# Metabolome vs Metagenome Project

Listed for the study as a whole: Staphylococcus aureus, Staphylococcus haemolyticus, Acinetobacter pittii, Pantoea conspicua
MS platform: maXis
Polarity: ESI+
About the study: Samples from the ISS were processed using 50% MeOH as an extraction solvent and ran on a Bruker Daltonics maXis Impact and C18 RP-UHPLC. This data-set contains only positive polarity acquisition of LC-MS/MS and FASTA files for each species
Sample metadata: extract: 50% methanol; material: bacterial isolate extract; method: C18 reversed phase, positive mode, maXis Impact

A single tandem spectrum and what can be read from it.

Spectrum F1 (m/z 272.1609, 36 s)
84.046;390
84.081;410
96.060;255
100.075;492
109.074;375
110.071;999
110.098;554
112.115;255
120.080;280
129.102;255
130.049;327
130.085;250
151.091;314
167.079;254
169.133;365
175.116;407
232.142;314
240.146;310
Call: Fragments with one fitting formula: 130.049 C5H8NO3+, 129.102 C6H13N2O+, 84.081 C5H10N+.
